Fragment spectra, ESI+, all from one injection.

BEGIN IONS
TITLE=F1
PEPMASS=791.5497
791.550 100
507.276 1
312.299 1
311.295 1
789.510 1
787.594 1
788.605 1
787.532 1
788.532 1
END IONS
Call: Tentative composition C41H80N2O10P+. A better scan would help confirm this. RT = 471 s

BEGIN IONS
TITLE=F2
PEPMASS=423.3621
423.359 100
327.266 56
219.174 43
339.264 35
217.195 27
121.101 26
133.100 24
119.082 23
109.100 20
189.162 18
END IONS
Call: Likely formula C30H46O ([M+H]+, ion C30H47O+). RT = 491 s.
Peaks: 423.359 = precursor; 327.266 = C23H35O+ loss of C7H12; 219.174 = C15H23O+; 217.195 = C16H25+; 133.100 = C10H13+; 121.101 = C9H13+; 109.100 = C8H13+

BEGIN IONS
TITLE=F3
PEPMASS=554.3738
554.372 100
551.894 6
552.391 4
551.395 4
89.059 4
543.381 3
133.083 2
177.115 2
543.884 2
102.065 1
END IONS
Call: Small ions: 102.065 C3H8N3O+, 89.059 C4H9O2+. Often a marker: 89.059 (polyethylene glycol unit); isomers are possible. No formula scored well. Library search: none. RT = 483 s

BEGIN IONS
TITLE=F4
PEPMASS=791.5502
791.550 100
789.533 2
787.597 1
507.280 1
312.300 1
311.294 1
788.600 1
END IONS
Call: Tentative composition C41H80N2O10P+. A better scan would help confirm this. RT = 472 s

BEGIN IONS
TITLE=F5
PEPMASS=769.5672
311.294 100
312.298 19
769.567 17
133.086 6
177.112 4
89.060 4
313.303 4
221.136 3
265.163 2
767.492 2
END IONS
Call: Tentatively CCCCCCCCCCCCCCCCCC(=O)OCCOCCOCCOCCOCCOCCOCCOCCOCCOCCOCCO or a related isomer (C40H80O13, [M+H]+). RT = 472 s.
Structure candidates for C40H80O13 [M+H]+, most likely first: CCCCCCCCCCCCCCCCCC(=O)OCCOCCOCCOCCOCCOCCOCCOCCOCCOCCOCCO, p=66%; something else, p=34%
Peaks: 769.567 = precursor; 311.294 = C20H39O2+; 177.112 = C8H17O4+; 133.086 = C6H13O3+

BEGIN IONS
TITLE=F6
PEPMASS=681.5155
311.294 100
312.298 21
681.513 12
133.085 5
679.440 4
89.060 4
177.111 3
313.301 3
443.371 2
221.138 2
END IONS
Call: Tentatively CCCCCCCCCCCCCCCCCC(=O)OCCOCCOCCOCCOCCOCCOCCOCCOCCO or a related isomer (C36H72O11, [M+H]+). Class: Fatty Acyls. RT = 474 s.
Structure candidates for C36H72O11 [M+H]+, most likely first: CCCCCCCCCCCCCCCCCC(=O)OCCOCCOCCOCCOCCOCCOCCOCCOCCO, p=67%; something else, p=33%
Peaks: 681.513 = precursor; 311.294 = C20H39O2+; 133.085 = C6H13O3+

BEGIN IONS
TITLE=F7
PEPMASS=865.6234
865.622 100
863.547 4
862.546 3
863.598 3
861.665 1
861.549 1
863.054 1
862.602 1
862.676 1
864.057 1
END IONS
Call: Tentative composition C44H90NaO14+. This ion alone may not settle the call. RT = 490 s

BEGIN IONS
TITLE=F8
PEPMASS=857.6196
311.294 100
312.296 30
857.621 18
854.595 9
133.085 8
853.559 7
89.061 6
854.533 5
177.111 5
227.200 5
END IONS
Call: Tentative composition C44H89O15+. RT = 470 s.
Structure candidates for C44H88O15 [M+H]+, most likely first: CCCCCCCCCCCCCCCCCC(=O)OCCOCCOCCOCCOCCOCCOCCOCCOCCOCCOCCOCCOCCO (in silico), p=18%; something else, p=82%
Peaks: 857.621 = precursor; 311.294 = C20H39O2+; 227.200 = C14H27O2+; 177.111 = C8H17O4+; 133.085 = C6H13O3+

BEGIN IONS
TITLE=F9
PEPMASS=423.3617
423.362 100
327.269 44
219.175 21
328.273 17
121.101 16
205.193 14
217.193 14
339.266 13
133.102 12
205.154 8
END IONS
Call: Likely formula C30H46O ([M+H]+, ion C30H47O+). RT = 492 s.
Peaks: 423.362 = precursor; 339.266 = C24H35O+ loss of C6H12; 327.269 = C23H35O+ loss of C7H12; 217.193 = C16H25+; 205.193 = C15H25+; 133.102 = C10H13+; 121.101 = C9H13+

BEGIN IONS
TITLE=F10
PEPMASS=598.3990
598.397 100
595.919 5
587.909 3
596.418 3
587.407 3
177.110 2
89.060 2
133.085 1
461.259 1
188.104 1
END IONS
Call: Small ions: 89.060 C4H9O2+. Often a marker: 89.060 (polyethylene glycol unit); isomers are possible. No formula scored well. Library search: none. RT = 481 s

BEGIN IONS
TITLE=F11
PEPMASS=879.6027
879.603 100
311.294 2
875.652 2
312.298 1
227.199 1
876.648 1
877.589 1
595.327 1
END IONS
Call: Tentative composition C44H88NaO15+. This ion alone may not settle the call. RT = 470 s

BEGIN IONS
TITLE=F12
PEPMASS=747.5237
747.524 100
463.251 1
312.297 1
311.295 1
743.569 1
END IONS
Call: Tentatively CCCCCCCCCCCCCCCCCC(=O)OCCOCCOCCOCCOCCOCCOCCOCCOCCOCCO or a related isomer (C38H76O12, [M+Na]+). RT = 473 s

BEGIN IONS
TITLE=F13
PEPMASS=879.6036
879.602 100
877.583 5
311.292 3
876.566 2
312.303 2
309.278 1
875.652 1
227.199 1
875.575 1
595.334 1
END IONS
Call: Tentative composition C44H88NaO15+. This ion alone may not settle the call. RT = 468 s

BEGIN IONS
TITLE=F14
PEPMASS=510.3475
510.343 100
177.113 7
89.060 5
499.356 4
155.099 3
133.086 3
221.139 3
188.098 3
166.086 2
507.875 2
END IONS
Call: Tentative composition C25H54NO5P2+. A better scan would help confirm this. RT = 486 s

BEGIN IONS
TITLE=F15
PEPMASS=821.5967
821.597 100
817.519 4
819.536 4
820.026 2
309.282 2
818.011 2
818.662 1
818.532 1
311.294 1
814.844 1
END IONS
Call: Tentative composition C42H86NaO13+. This ion alone may not settle the call. RT = 491 s

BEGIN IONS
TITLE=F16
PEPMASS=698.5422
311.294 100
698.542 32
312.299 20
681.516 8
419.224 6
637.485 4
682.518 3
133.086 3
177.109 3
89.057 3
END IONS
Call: Tentative composition C36H76NO11+. This ion alone may not settle the call. RT = 475 s.
Peaks: 698.542 = precursor; 311.294 = C20H39O2+

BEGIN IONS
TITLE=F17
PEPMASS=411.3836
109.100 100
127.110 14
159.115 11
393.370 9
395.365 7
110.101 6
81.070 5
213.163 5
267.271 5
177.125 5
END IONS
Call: The ion is C26H51O3+. A better scan would help confirm this. RT = 492 s.
Structure candidates for C26H50O3 [M+H]+, most likely first: 4-(oxolan-2-yl)butan-2-yl octadecanoate, CCCCCCCCCCCCCCCCCC(=O)OC(C)CCC1CCCO1, p=11%; 6-(oxiran-2-yl)hexyl octadecanoate, CCCCCCCCCCCCCCCCCC(=O)OCCCCCCC1CO1, p=8%; octyl (Z,12R)-12-hydroxyoctadec-9-enoate, CCCCCCCCOC(=O)CCCCCCCC=CCC(O)CCCCCC, p=4%; something else, p=77%
Peaks: 393.370 = C26H49O2+ loss of H2O; 109.100 = C8H13+; 81.070 = C6H9+

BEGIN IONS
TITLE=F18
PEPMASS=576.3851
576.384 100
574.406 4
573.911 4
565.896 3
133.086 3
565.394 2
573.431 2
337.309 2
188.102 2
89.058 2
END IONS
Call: Small ions: 133.086 C6H13O3+, 89.058 C4H9O2+. Often a marker: 133.086 (polyethylene glycol unit), 89.058 (polyethylene glycol unit); isomers are possible. No formula scored well. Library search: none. RT = 483 s

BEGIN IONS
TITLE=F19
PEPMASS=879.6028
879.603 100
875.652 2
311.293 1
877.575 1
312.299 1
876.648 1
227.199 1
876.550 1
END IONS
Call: Tentative composition C44H88NaO15+. This ion alone may not settle the call. RT = 469 s

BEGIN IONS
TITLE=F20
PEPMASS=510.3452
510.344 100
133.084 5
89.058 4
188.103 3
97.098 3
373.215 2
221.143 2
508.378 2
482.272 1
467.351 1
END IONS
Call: Tentative composition C25H54NO5P2+. A better scan would help confirm this. RT = 486 s

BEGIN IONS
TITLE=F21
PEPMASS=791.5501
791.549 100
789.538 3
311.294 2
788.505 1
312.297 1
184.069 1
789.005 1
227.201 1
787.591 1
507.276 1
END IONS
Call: Tentative composition C41H80N2O10P+. A better scan would help confirm this. RT = 473 s

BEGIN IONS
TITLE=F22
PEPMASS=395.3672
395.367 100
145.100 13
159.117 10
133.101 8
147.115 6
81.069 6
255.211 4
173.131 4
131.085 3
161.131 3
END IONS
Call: Tentative composition C29H47+. Class: Steroids and steroid derivatives. RT = 494 s.
Structure candidates, most likely first: Ikshusterol, CCC(CCC(C)C1CCC2C3C(O)C=C4CC(O)CCC4(C)C3CCC12C)C(C)C as [M+H-2H2O]+, p=19%; Stigmast-4-ene-3,6-diol, CCC(CCC(C)C1CCC2C3CC(O)C4=CC(O)CCC4(C)C3CCC12C)C(C)C as [M+H-2H2O]+, p=4%; CCC(CCC(C)C1CCC2C3C=CC4=CC=CCC4(C)C3CCC12C)C(C)C as [M+H]+, p=4%; something else, p=73%
Peaks: 395.367 = precursor; 255.211 = C19H27+; 173.131 = C13H17+; 159.117 = C12H15+; 147.115 = C11H15+; 145.100 = C11H13+; 133.101 = C10H13+; 131.085 = C10H11+; 81.069 = C6H9+

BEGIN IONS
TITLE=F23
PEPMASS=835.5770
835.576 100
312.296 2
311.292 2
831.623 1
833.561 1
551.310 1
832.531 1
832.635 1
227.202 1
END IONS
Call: Tentative composition C42H84NaO14+. This ion alone may not settle the call. RT = 471 s

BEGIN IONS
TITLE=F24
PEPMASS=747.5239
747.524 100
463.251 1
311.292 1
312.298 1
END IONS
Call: Tentatively CCCCCCCCCCCCCCCCCC(=O)OCCOCCOCCOCCOCCOCCOCCOCCOCCOCCO or a related isomer (C38H76O12, [M+Na]+). RT = 472 s.
Structure candidates for C38H76O12 [M+Na]+, most likely first: CCCCCCCCCCCCCCCCCC(=O)OCCOCCOCCOCCOCCOCCOCCOCCOCCOCCO, p=51%; something else, p=49%
Peaks: 747.524 = precursor; 463.251 = C20H40NaO10+; 311.292 = C20H39O2+

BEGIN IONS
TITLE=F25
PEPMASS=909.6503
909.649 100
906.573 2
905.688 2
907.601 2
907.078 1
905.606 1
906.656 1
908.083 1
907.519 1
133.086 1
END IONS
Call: Tentative composition C46H94NaO15+. This ion alone may not settle the call. RT = 489 s

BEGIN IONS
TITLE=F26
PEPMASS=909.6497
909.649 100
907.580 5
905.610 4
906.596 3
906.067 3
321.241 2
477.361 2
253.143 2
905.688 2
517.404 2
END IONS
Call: Tentative composition C46H94NaO15+. This ion alone may not settle the call. RT = 490 s

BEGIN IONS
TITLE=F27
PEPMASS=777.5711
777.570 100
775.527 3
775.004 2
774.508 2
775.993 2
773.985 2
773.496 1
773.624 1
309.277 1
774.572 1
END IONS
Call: Tentative composition C40H82NaO12+. This ion alone may not settle the call. RT = 493 s

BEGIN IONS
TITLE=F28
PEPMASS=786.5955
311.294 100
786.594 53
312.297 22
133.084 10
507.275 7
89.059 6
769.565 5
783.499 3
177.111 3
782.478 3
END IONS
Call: Tentatively CCCCCCCCCCCCCCCCCC(=O)OCCOCCOCCOCCOCCOCCOCCOCCOCCOCCOCCO or a related isomer (C40H80O13, [M+NH4]+). RT = 472 s.
Structure candidates for C40H80O13 [M+NH4]+, most likely first: CCCCCCCCCCCCCCCCCC(=O)OCCOCCOCCOCCOCCOCCOCCOCCOCCOCCOCCO, p=65%; something else, p=35%
Peaks: 786.594 = precursor; 769.565 = C40H81O13+ loss of NH3; 311.294 = C20H39O2+; 89.059 = C4H9O2+

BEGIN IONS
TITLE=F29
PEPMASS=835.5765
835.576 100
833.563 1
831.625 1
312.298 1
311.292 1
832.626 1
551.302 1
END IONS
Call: Tentative composition C42H84NaO14+. This ion alone may not settle the call. RT = 471 s

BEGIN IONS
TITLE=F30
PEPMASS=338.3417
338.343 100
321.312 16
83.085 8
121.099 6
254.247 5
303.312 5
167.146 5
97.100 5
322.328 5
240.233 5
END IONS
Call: Likely formula C22H43NO ([M+H]+, ion C22H44NO+). RT = 494 s

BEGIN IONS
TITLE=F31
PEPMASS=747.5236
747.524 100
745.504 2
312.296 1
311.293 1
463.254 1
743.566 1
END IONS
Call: Tentative composition C38H76NaO12+. A better scan would help confirm this. RT = 474 s

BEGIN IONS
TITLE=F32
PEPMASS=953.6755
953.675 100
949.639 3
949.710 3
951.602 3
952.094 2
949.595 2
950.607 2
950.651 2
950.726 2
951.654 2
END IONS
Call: The ion is C48H98NaO16+. This ion alone may not settle the call. RT = 488 s

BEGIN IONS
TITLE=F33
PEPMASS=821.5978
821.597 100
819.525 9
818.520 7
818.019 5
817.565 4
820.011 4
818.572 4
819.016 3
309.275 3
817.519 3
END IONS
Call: Tentative composition C42H86NaO13+. This ion alone may not settle the call. RT = 493 s

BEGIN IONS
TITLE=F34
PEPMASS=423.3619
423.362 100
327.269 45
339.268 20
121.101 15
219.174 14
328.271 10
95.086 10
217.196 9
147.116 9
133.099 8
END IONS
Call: Likely formula C30H46O ([M+H]+, ion C30H47O+). RT = 491 s.
Peaks: 423.362 = precursor; 339.268 = C24H35O+ loss of C6H12; 219.174 = C15H23O+; 147.116 = C11H15+; 121.101 = C9H13+; 95.086 = C7H11+
